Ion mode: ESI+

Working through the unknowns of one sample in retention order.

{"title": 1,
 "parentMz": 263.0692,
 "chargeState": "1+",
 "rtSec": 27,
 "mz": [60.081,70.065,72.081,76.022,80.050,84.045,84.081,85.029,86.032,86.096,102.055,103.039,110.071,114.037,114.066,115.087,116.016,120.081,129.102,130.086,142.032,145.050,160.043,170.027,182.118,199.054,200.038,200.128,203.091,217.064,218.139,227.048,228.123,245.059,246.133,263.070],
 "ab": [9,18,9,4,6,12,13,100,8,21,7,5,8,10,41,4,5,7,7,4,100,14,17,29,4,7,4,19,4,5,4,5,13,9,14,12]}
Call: C9H15N2O5S+; most likely C9H14N2O5S as [M+H]+. No structure assigned. Estimated probability 0.76.
Possible structures for C9H14N2O5S [M+H]+ (probability): O=CCCC(=O)NC(CS)C(=O)NCC(=O)O (in silico), p=0.19; not listed, p=0.81

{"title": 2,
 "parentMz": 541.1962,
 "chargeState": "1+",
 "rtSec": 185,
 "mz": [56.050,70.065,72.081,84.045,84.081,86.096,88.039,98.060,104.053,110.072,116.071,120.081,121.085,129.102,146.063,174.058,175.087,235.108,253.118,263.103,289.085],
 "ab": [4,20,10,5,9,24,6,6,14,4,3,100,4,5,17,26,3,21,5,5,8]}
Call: Small ions: 120.081 C8H10N+, 86.096 C5H12N+, 84.081 C5H10N+, 72.081 C4H10N+, 70.065 C4H8N+. Candidate ion formulas, none certain: C23H33N4O9S+, score 0.11. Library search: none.

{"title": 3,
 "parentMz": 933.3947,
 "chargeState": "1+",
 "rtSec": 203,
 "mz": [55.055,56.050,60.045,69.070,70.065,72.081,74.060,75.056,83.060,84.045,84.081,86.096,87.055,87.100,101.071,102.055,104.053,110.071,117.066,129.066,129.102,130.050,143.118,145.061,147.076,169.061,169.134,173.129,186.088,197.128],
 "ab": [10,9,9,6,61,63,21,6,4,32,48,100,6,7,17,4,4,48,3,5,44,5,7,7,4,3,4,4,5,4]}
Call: Small ions: 110.071 C5H8N3+, 86.096 C5H12N+, 84.081 C5H10N+, 72.081 C4H10N+, 70.065 C4H8N+. No formula scored well. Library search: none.

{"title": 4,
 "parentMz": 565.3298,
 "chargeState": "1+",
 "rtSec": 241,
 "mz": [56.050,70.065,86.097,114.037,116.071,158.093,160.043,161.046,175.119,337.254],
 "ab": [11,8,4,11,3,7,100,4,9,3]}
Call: Small ions: 70.065 C4H8N+, 56.050 C3H6N+. No formula scored well. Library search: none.

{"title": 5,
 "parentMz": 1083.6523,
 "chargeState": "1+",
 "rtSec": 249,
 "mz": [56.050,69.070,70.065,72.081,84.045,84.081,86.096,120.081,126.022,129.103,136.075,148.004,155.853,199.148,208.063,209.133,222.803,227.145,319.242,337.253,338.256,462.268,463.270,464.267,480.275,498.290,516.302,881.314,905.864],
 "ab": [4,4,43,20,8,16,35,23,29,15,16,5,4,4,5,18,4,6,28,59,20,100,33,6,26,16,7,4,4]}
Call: Small ions: 120.081 C8H10N+, 86.096 C5H12N+, 84.081 C5H10N+, 72.081 C4H10N+, 70.065 C4H8N+. No formula scored well. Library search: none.

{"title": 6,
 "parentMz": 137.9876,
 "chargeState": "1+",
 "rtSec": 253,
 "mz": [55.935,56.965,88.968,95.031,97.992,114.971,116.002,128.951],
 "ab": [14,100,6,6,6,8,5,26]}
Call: Likely inorganic or metal-containing ion. Estimated probability 0.80.

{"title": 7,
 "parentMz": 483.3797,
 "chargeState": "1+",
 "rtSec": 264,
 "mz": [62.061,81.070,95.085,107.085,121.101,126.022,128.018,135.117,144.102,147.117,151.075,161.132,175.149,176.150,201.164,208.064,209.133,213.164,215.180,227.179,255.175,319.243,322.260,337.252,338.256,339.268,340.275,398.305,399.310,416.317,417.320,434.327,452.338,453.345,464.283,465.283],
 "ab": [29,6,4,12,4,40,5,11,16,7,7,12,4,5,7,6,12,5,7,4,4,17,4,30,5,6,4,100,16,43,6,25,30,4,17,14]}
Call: Mass differences fit CH5N to 452.338. Small ions: 161.132 C12H17+, 144.102 C7H14NO2+, 135.117 C10H15+, 107.085 C8H11+, 62.061 C2H8NO+. No formula scored well. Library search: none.

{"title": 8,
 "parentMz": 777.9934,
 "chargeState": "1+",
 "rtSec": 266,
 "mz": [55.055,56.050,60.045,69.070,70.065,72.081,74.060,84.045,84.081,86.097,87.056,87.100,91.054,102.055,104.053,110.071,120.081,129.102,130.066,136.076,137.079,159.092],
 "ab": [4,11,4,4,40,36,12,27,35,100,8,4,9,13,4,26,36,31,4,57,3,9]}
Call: Small ions: 136.076 C8H10NO+, 120.081 C8H10N+, 86.097 C5H12N+, 72.081 C4H10N+, 70.065 C4H8N+. No formula scored well. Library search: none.

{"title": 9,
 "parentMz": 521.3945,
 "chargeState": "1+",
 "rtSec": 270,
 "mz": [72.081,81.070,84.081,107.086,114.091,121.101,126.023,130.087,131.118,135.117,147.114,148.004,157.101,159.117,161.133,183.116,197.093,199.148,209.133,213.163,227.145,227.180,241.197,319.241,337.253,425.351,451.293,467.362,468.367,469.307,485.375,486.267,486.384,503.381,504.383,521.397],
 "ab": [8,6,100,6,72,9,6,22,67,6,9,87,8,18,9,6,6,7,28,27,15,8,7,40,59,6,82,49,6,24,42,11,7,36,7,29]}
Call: Mass differences fit 2 H2O to 485.375. C30H53N2O5+; most likely C30H52N2O5 as [M+H]+. No structure assigned. Class: Steroids and steroid derivatives. Estimated probability 0.77.
Possible structures for C30H52N2O5 [M+H]+ (probability): CCCNC(=O)CCNC(=O)CCC(C)C1CCC2C3C(O)CC4CC(O)CCC4(C)C3CC(O)C12C, p=0.07; CC(=O)NCCCCNC(=O)CCC(C)C1CCC2C3C(O)C(O)C4CC(O)CCC4(C)C3CCC12C (in silico), p=0.04; not listed, p=0.89

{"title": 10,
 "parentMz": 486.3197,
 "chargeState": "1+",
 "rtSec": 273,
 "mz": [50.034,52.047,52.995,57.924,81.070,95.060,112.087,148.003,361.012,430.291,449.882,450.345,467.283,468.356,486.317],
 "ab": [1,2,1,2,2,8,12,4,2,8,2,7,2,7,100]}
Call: Small ions: 112.087 C5H10N3+, 95.060 C5H7N2+, 81.070 C6H9+. No formula scored well. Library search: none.

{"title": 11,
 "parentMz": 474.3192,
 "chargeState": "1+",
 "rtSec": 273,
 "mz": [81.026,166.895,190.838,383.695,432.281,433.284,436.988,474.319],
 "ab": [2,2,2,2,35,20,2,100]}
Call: Composition C26H45NNaO5+; not identified further. This ion alone may not settle the call.

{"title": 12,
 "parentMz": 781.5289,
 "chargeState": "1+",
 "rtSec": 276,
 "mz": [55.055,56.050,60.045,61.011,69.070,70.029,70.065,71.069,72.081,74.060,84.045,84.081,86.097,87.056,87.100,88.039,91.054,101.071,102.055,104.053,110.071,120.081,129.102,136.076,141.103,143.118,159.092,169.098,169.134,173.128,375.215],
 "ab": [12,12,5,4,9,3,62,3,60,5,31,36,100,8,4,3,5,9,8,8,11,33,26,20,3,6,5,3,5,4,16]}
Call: Small ions: 120.081 C8H10N+, 86.097 C5H12N+, 84.081 C5H10N+, 72.081 C4H10N+, 70.065 C4H8N+. No formula scored well. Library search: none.

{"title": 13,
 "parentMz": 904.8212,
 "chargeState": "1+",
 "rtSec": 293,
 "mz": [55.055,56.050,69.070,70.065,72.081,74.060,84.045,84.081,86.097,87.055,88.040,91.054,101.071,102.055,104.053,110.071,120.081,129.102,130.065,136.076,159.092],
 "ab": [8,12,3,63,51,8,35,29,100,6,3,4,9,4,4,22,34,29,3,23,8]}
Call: Small ions: 120.081 C8H10N+, 86.097 C5H12N+, 84.045 C4H6NO+, 72.081 C4H10N+, 70.065 C4H8N+. No formula scored well. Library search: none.

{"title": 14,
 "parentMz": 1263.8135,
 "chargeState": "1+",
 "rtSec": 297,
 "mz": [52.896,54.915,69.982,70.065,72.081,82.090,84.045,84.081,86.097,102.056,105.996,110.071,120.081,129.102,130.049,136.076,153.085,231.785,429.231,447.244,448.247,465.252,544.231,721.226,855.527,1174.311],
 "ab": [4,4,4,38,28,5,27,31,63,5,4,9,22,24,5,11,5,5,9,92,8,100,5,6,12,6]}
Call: Small ions: 86.097 C5H12N+, 84.081 C5H10N+, 84.045 C4H6NO+, 72.081 C4H10N+, 70.065 C4H8N+. No formula scored well. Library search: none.

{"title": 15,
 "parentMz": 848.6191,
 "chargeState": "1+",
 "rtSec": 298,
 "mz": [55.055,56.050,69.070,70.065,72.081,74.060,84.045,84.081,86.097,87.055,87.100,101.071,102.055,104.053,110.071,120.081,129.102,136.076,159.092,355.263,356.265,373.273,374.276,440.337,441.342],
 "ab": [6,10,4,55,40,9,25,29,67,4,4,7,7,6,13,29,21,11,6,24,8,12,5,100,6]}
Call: Small ions: 120.081 C8H10N+, 86.097 C5H12N+, 84.081 C5H10N+, 72.081 C4H10N+, 70.065 C4H8N+. No formula scored well. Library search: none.

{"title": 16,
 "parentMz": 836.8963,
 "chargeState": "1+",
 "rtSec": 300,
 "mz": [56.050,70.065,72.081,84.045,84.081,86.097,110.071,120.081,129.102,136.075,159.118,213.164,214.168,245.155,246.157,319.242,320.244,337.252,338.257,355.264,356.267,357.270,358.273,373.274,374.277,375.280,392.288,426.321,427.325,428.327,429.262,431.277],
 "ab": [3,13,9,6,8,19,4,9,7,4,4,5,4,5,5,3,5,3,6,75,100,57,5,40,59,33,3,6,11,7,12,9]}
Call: Small ions: 120.081 C8H10N+, 86.097 C5H12N+, 84.081 C5H10N+, 72.081 C4H10N+, 70.065 C4H8N+. No formula scored well. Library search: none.
